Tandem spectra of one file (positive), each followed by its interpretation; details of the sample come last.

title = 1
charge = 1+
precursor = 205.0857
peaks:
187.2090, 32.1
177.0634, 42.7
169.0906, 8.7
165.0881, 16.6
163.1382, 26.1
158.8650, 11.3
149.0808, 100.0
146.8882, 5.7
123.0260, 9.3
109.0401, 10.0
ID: Ion formula probably C12H13O3+. A better scan would help confirm this. Some main peaks are unassigned, so the spectrum may be mixed. Retention time: 1.9 min.

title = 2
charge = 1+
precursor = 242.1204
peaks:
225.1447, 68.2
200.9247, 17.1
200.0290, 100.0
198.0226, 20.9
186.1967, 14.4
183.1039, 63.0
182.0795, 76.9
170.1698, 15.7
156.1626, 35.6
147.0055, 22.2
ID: Ion formula probably C12H20NO2S+. A better scan would help confirm this. Some main peaks are unassigned, so the spectrum may be mixed. Retention time: 1.9 min.

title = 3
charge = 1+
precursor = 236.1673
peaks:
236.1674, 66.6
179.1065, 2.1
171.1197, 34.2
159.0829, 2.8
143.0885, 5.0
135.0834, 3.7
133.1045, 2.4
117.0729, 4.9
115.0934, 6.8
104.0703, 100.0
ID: Candidate ion formulas, none certain: C11H26NO2S+ (score 0.89, explains 72%). If right, neutral C11H25NO2S, [M+H]+. Under C11H26NO2S+: peaks explained: 171.1197 C10H19S+, 143.0885 C8H15S+, 117.0729 C6H13S+, 104.0703 C4H10NO2+. Retention time: 1.9 min.

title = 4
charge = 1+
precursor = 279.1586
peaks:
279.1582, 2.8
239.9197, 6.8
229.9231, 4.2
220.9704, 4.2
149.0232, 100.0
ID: Ion C16H23O4+, likely [M+H]+ of C16H22O4; structure open. Likely class: Benzene and substituted derivatives. Retention time: 1.9 min.
Peak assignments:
  149.0232 = C8H5O3+
  279.1582 = C16H23O4+ precursor
Chance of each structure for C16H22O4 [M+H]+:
  Dibutyl phthalate, CCCCOC(=O)c1ccccc1C(=O)OCCCC: 30%
  Diisobutyl phthalate, CC(C)COC(=O)c1ccccc1C(=O)OCC(C)C: 8%
  MEHP, CCCCC(CC)COC(=O)c1ccccc1C(=O)O: 5%
  Octyl hydrogen phthalate, CCCCCCCCOC(=O)c1ccccc1C(=O)O: 5%
  something else: 52%

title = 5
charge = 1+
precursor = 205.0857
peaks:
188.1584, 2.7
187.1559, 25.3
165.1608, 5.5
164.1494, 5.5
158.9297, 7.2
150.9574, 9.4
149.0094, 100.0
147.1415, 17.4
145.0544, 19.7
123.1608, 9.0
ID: Ion formula probably C12H13O3+. A better scan would help confirm this. Some main peaks are unassigned, so the spectrum may be mixed. Retention time: 2.1 min.

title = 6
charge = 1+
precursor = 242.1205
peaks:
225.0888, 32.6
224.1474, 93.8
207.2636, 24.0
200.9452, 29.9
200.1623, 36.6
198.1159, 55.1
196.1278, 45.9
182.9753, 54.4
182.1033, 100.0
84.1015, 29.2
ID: Ion formula probably C12H20NO2S+. A better scan would help confirm this. Some main peaks are unassigned, so the spectrum may be mixed. Retention time: 2.1 min.

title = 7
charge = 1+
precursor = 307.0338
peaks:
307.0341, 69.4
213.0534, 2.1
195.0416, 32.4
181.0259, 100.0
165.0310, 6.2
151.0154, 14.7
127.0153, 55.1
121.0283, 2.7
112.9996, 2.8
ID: Ion formula probably C7H17O9P2+. Another ion of the same compound would help confirm this. Retention time: 2.2 min.
Peak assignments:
  127.0153 = C2H8O4P+
  151.0154 = C4H8O4P+
  165.0310 = C5H10O4P+
  181.0259 = C5H10O5P+
  195.0416 = C6H12O5P+
  307.0341 = C7H17O9P2+ precursor

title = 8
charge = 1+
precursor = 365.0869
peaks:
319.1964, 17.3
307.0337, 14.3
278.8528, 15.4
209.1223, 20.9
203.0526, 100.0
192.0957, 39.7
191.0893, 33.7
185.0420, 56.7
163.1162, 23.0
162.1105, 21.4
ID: Not annotated. Retention time: 2.2 min.

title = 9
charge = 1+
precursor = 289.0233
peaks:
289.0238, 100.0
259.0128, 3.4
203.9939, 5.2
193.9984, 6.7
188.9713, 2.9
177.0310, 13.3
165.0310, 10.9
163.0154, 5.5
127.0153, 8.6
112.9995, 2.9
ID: Likely COP1(=O)OCC2(CO1)COP(=O)(OC)OC2 (C7H14O8P2, [M+H]+). Retention time: 2.3 min.
Peak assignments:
  112.9995 = CH6O4P+
  127.0153 = C2H8O4P+
  163.0154 = C5H8O4P+
  165.0310 = C5H10O4P+
  177.0310 = C6H10O4P+
  188.9713 = C2H7O6P2+
  259.0128 = C6H13O7P2+ (CH2O lost)
  289.0238 = C7H15O8P2+ precursor
Chance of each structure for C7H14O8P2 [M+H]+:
  COP1(=O)OCC2(CO1)COP(=O)(OC)OC2: 77%
  something else: 23%

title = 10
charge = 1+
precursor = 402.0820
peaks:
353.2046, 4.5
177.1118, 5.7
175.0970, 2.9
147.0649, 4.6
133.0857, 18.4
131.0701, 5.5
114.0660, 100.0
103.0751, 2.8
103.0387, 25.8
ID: Fragments with one fitting formula: 133.0857 C6H13O3+, 131.0701 C6H11O3+, 114.0660 C4H8N3O+, 103.0387 C4H7O3+. Possible markers: 133.0857 (polyethylene glycol unit). Retention time: 2.4 min.

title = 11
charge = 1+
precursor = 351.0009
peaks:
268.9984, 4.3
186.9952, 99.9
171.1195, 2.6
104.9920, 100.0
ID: Reads as salt cluster ion (C8H12O8Na5+). Retention time: 2.5 min.

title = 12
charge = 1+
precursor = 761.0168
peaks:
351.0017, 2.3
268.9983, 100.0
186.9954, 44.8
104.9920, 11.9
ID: Reads as salt cluster ion (C18H27O18Na10+). Retention time: 2.5 min.

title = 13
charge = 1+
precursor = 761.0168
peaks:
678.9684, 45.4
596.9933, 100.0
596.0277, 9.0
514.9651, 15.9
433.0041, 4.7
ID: Reads as salt cluster ion (C18H27O18Na10+). A better scan would help confirm this. Retention time: 2.5 min.

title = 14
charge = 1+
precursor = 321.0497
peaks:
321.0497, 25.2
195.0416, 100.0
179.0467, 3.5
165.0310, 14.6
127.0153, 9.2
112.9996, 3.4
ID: Candidate ion formulas, none certain: C8H19O9P2+ (score 0.27, explains 100%). Retention time: 2.5 min.

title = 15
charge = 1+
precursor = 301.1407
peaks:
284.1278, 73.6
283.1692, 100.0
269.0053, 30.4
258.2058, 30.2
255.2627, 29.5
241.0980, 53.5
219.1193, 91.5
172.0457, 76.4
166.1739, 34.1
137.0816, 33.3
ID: Ion formula probably C16H22NaO4+. A better scan would help confirm this. Retention time: 2.6 min.

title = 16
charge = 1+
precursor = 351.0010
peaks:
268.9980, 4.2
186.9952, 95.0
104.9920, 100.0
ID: Reads as salt cluster ion (C8H12O8Na5+). Retention time: 2.6 min.

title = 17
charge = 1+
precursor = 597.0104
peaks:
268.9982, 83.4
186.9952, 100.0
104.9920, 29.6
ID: Reads as salt cluster ion (C14H21O14Na8+). Retention time: 2.6 min.

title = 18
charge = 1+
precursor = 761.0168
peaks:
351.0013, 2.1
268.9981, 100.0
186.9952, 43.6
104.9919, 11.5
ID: Reads as salt cluster ion (C18H27O18Na10+). Retention time: 2.7 min.

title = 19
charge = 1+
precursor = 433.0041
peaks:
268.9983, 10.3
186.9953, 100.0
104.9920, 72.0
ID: Reads as salt cluster ion (C10H15O10Na6+). Retention time: 2.7 min.

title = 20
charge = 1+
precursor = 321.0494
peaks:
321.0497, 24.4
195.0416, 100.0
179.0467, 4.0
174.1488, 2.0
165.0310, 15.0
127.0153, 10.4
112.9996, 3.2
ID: Candidate ion formulas, none certain: C8H19O9P2+ (score 0.56, explains 94%); C14H15ClNaO5+ (score 0.14, explains 94%). If right, neutral C8H18O9P2, [M+H]+. Under C8H19O9P2+: peaks explained: 195.0416 C6H12O5P+, 165.0310 C5H10O4P+, 127.0153 C2H8O4P+. Retention time: 2.7 min.

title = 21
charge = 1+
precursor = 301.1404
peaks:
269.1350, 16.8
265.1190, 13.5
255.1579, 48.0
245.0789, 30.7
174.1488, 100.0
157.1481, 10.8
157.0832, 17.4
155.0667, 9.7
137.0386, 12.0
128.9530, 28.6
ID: Neutral losses: 2 H2O to 265.1190, C4H8 to 245.0789. Fragments with one fitting formula: 174.1488 C9H20NO2+. Retention time: 2.7 min.

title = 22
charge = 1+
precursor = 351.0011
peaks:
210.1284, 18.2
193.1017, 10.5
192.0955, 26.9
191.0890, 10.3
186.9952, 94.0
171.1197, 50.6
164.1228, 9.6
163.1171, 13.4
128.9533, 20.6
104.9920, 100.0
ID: Reads as salt cluster ion (C8H12O8Na5+). A better scan would help confirm this. Retention time: 2.8 min.

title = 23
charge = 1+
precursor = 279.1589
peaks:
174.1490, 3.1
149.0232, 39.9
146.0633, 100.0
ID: Ion formula C16H23O4+; adduct and structure open. A better scan would help confirm this. Retention time: 2.9 min.

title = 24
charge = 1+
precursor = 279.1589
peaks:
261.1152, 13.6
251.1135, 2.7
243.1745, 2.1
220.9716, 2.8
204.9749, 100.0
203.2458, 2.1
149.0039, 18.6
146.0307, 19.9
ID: Ion formula C16H23O4+; adduct and structure open. A better scan would help confirm this. Some main peaks are unassigned, so the spectrum may be mixed. Retention time: 2.9 min.

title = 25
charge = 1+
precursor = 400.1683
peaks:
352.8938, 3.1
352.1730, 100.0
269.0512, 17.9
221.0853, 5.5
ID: Ion formula probably C21H26N3O3S+. A better scan would help confirm this. Some main peaks are unassigned, so the spectrum may be mixed. Retention time: 2.9 min.

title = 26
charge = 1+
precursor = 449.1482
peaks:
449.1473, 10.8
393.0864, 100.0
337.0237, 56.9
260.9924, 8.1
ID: Neutral losses: C4H8 to 393.0864. Candidate ion formulas, none certain: C19H31O8P2+ (score 0.19, explains 100%). Retention time: 2.9 min.

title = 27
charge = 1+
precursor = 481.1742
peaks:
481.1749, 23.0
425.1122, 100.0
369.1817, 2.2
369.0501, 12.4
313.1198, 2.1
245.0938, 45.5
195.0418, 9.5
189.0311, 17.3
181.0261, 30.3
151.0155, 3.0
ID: Neutral losses: C4H8 to 425.1122. Candidate ion formulas, none certain: C20H35O9P2+ (score 0.44, explains 100%); C25H31NaO6P+ (score 0.17, explains 100%). Retention time: 2.9 min.

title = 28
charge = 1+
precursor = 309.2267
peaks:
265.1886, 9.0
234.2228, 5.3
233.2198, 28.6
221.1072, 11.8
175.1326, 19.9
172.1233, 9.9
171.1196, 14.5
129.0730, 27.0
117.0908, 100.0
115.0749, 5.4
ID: Ion C15H33O6+, likely [M+H]+ of C15H32O6; structure open. Retention time: 2.9 min.
Peak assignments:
  115.0749 = C6H11O2+
  117.0908 = C6H13O2+
  175.1326 = C9H19O3+
Chance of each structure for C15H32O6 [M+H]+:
  PPG (5), CC(O)COC(C)COC(C)COC(C)COC(C)CO: 8%
  OCCCOCCCOCCCOCCCOCCCO: 7%
  something else: 85%

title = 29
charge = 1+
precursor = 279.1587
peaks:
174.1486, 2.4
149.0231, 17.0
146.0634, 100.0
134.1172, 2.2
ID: Ion formula C16H23O4+; adduct and structure open. A better scan would help confirm this. Some main peaks are unassigned, so the spectrum may be mixed. Retention time: 3.0 min.

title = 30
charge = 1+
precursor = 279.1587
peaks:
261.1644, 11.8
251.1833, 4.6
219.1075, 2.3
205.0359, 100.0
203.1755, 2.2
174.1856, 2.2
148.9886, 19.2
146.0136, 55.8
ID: Ion formula C16H23O4+; adduct and structure open. A better scan would help confirm this. Some main peaks are unassigned, so the spectrum may be mixed. Retention time: 3.0 min.

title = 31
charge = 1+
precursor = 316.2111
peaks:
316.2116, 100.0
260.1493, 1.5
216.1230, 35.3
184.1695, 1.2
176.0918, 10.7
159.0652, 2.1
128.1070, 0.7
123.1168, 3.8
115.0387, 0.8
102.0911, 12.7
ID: [M+H]+ of C16H29NO5; best candidate, uncertain: COC(=O)CCC(=O)OCCN1C(C)(C)CC(O)CC1(C)C. Retention time: 3.1 min.
Peak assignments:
  102.0911 = C5H12NO+
  123.1168 = C9H15+
  159.0652 = C7H11O4+
  176.0918 = C7H14NO4+
  216.1230 = C10H18NO4+
  260.1493 = C12H22NO5+ (C4H8 lost)
  316.2116 = C16H30NO5+ precursor
Chance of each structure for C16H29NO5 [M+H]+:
  COC(=O)CCC(=O)OCCN1C(C)(C)CC(O)CC1(C)C: 64%
  C=C(CC(=O)OC)OOCCN1C(C)(C)CC(O)CC1(C)C: 6%
  COC(=O)CCC(=O)OCCN1C(C)(C)CCC(O)C1(C)C: 3%
  something else: 27%

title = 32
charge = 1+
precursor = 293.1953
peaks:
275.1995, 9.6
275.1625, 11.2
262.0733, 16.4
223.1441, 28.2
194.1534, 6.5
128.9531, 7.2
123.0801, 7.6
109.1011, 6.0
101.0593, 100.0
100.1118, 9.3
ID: Ion C14H29O6+, likely [M+H]+ of C14H28O6; structure open. Retention time: 3.1 min.
Peak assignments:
  101.0593 = C5H9O2+
  109.1011 = C8H13+
  123.0801 = C8H11O+

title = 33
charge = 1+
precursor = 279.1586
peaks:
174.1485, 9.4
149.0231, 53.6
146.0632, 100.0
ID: Ion formula C16H23O4+; adduct and structure open. A better scan would help confirm this. Retention time: 3.1 min.

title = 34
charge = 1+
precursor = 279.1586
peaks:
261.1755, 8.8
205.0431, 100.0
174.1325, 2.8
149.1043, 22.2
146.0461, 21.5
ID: Ion formula C16H23O4+; adduct and structure open. A better scan would help confirm this. Some main peaks are unassigned, so the spectrum may be mixed. Retention time: 3.2 min.

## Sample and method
Instrument: LTQ Velos ETD
Method: LC-MS/MS lipidomics, positive mode
Run type: pooled QC
Dataset: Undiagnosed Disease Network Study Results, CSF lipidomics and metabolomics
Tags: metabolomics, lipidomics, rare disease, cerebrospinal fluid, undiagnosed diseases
